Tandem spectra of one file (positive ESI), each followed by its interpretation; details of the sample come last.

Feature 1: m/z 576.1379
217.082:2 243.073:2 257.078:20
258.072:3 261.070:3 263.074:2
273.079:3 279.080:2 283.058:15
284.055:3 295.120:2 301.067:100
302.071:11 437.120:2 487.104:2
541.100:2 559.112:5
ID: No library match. No confident formula. Observed at 2.9 min.

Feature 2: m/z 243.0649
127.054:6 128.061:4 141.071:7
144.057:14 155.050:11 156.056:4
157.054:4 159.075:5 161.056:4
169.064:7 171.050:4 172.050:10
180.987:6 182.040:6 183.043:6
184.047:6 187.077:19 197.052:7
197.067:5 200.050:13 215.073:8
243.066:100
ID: Best ion formula, uncertain: C14H11O4+. Observed at 3.0 min.

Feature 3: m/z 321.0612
162.974:20 173.062:9 175.075:10(C11H11O2+)
185.060:12(C12H9O2+) 186.062:8 189.056:12(C11H9O3+)
191.032:8(C10H7O4+) 192.042:10 201.054:23(C12H9O3+)
203.072:24 204.077:21 229.051:14(C13H9O4+ (C2H4O4 lost))
231.065:100(C13H11O4+ (C2H2O4 lost)) 232.066:11 240.989:10
243.038:9 244.045:10 277.073:53(C14H13O6+ (CO2 lost))
278.074:11 303.046:28 304.053:10
321.060:98(C15H13O8+ (precursor))
ID: Likely formula C15H12O8 ([M+H]+, ion C15H13O8+). Estimated probability 0.80. Observed at 3.1 min.

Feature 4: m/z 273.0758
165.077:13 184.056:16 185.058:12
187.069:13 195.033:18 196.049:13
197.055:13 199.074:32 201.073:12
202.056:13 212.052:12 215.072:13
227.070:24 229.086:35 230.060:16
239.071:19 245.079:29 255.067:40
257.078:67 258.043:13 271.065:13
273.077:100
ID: Ion formula C15H13O5+; adduct and structure open. Observed at 3.2 min.

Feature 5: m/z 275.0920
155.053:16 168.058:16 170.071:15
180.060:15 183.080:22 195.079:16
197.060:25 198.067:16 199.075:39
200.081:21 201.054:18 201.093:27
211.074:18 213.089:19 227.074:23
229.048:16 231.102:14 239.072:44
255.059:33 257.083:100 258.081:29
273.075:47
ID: Ion formula C15H15O5+; adduct and structure open. Observed at 3.2 min.

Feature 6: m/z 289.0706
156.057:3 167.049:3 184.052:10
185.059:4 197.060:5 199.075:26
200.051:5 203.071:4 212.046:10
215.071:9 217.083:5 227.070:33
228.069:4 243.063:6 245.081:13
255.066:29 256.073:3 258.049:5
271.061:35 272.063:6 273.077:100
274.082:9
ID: Likely formula C15H12O6 ([M+H]+, ion C15H13O6+). Observed at 3.2 min.

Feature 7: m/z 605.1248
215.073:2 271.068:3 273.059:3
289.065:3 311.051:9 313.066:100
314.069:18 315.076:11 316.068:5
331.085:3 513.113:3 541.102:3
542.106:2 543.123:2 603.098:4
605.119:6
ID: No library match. Candidate ion formulas, none certain: C29H26NaO13+ (93% of fragment height). Observed at 3.3 min.

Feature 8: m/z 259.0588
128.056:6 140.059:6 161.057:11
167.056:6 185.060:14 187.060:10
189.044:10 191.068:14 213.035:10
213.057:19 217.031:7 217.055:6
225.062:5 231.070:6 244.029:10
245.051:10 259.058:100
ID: Best ion formula, uncertain: C14H11O5+. Observed at 3.3 min.

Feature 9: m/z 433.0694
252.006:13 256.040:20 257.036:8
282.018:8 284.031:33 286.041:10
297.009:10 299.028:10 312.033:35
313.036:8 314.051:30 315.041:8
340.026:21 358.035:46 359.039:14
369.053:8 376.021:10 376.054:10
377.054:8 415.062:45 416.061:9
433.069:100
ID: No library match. Candidate ion formulas, none certain: C16H15F2N2O10+ (96% of fragment height). Losses from the precursor: H2O to 415.062, CH2O2 + H2O to 369.053, C2H5NO2 to 358.035, C6H8O6 to 257.036. Observed at 3.4 min.

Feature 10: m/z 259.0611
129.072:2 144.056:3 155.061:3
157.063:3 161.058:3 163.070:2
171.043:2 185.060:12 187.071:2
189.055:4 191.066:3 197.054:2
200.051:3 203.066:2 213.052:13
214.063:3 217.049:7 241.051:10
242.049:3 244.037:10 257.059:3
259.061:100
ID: Likely formula C14H10O5 ([M+H]+, ion C14H11O5+). Observed at 3.6 min.

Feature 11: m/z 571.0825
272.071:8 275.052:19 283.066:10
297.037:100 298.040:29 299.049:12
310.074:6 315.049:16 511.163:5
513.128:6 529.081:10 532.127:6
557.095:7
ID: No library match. Candidate ion formulas, none certain: C28H20NaO12+ (80% of fragment height). Observed at 3.7 min.

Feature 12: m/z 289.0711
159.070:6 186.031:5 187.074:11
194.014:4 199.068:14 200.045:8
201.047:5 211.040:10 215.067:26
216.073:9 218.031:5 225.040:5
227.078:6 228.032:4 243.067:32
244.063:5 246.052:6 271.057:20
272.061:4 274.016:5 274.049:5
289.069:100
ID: Ion formula C15H13O6+; adduct and structure open. Observed at 3.8 min.

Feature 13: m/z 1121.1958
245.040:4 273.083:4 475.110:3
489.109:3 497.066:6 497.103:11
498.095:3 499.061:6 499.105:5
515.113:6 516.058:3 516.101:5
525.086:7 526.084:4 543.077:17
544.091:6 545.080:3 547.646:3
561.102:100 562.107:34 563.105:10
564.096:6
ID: Ion formula C58H41O24+; adduct and structure open. This ion alone may not settle the call. Much of the strong signal is not assigned to this ion. Observed at 4.5 min.

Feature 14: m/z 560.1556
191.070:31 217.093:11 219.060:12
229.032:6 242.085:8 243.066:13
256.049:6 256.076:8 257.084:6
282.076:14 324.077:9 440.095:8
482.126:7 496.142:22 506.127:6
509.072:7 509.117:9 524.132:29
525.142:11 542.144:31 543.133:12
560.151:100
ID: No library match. Candidate ion formulas, none certain: C18H30N3O17+ (96% of fragment height). Losses from the precursor: NH3 to 543.133, H2O to 542.144, 2 H2O to 524.132, CH2O2 + H2O to 496.142. Observed at 5.5 min.

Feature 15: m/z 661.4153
222.111:8 263.133:7 335.185:6
349.217:7 377.220:7 378.204:5(C19H28N3O5+)
462.208:5(C22H33NNaO8+) 462.250:10 476.277:14
477.239:5 477.279:12 478.240:6
534.311:6 543.359:5 548.326:13
549.333:6 589.313:20 589.355:30
590.342:5(C29H49N3NaO8+ (C4H9N lost)) 590.413:5 591.363:6
661.419:100(C33H58N4NaO8+ (precursor))
ID: Likely formula C33H58N4O8 ([M+Na]+, ion C33H58N4NaO8+). Class: Peptidomimetics. A better scan would help confirm this. Estimated probability 0.87. Observed at 7.4 min.
Structure candidates for C33H58N4O8 [M+Na]+, most likely first: CC(C)CC1NC(=O)C(C(C)C)NC(=O)CC(C)COC(=O)C(CC(C)C)N(C)C(=O)C(C(C)C)NC(=O)C(C(C)C)OC1=O: 12% | Sporidesmolide-I, CC(C)CC1N=C(O)C(C(C)C)N=C(O)C(C(C)C)OC(=O)C(CC(C)C)N(C)C(=O)C(C(C)C)N=C(O)C(C(C)C)OC1=O: 4% | none of these: 84%

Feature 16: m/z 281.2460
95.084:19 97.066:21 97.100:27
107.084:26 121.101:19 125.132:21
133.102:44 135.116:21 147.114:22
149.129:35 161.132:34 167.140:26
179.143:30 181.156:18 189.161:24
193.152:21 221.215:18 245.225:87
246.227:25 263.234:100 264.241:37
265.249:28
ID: Ion formula C18H33O2+; adduct and structure open. Observed at 8.0 min.

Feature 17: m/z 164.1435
120.069:5 121.086:5 134.096:45(C9H12N+ (C2H6 lost))
135.102:50 136.109:5 148.104:10
149.118:22 164.145:100(C11H18N+ (precursor))
ID: Likely formula C11H17N ([M+H]+, ion C11H18N+). A better scan would help confirm this. Estimated probability 0.87. Observed at 9.7 min.

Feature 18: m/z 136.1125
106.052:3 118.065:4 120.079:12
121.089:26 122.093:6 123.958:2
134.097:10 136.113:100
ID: Ion formula C9H14N+; adduct and structure open. A better scan would help confirm this. Observed at 9.8 min.

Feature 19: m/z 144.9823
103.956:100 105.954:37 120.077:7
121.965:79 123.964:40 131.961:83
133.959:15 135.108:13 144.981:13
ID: Reads as inorganic or metal-containing ion. Estimated probability 0.80. Observed at 12.0 min.

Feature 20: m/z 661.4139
222.116:7 263.132:6 279.116:4
335.200:4 336.203:4 377.210:6
407.203:4 449.257:4 462.268:6
476.278:13 477.211:4 477.267:4
520.359:3 534.303:5 548.293:3(C26H43N3NaO8+)
548.340:8 550.311:3 589.361:23
590.346:13(C29H49N3NaO8+ (C4H9N lost)) 591.359:5 605.370:4
661.414:100(C33H58N4NaO8+ (precursor))
ID: Likely formula C33H58N4O8 ([M+Na]+, ion C33H58N4NaO8+). Class: Peptidomimetics. A better scan would help confirm this. Estimated probability 0.87. Observed at 12.1 min.
Structure candidates for C33H58N4O8 [M+Na]+, most likely first: CC(C)CC1NC(=O)C(C(C)C)NC(=O)CC(C)COC(=O)C(CC(C)C)N(C)C(=O)C(C(C)C)NC(=O)C(C(C)C)OC1=O: 12% | Sporidesmolide-I, CC(C)CC1N=C(O)C(C(C)C)N=C(O)C(C(C)C)OC(=O)C(CC(C)C)N(C)C(=O)C(C(C)C)N=C(O)C(C(C)C)OC1=O: 4% | none of these: 84%

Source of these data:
Species named by the depositors: Fungi
Instrument: maXis
Study design: A collection of fungal isolates from varied environments profiled by LC-MS on a maXis instrument for the GNPS platform.
Method: maXis
Title: Fungi Collection
Keywords: Fungi
